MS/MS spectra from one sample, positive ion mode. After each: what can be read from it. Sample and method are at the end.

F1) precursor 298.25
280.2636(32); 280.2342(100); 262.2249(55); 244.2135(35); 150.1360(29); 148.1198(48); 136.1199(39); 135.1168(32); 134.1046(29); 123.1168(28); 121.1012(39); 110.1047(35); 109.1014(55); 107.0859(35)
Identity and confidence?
Small ions: 135.1168 C10H15+, 123.1168 C9H15+, 109.1014 C8H13+, 107.0859 C8H11+. Formula: undetermined. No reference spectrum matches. tR 282 s.

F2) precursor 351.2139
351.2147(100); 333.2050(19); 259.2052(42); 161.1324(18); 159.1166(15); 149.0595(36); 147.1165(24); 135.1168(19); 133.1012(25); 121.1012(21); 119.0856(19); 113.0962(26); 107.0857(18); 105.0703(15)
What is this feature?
Small ions: 161.1324 C12H17+, 159.1166 C12H15+, 147.1165 C11H15+, 135.1168 C10H15+, 133.1012 C10H13+, 119.0856 C9H11+, 113.0962 C7H13O+, 107.0857 C8H11+, 105.0703 C8H9+. Formula: undetermined. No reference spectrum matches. tR 283 s.

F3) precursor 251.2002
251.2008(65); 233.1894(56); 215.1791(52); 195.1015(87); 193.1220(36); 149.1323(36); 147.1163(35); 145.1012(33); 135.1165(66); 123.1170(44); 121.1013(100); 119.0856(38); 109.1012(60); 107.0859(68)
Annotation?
Small ions: 149.1323 C11H17+, 147.1163 C11H15+, 135.1165 C10H15+, 123.1170 C9H15+, 119.0856 C9H11+, 109.1012 C8H13+, 107.0859 C8H11+. Formula: undetermined. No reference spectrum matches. tR 283 s.

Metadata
Organisms in the study include: Homo sapiens, Felis catus
Instrument: qExactive
Study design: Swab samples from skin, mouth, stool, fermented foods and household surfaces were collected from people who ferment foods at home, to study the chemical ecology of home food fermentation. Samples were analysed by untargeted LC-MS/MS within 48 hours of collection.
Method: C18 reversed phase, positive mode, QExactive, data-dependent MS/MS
Extract: 70% methanol swab extract
Project: Fermentation Festival Samples GNPS
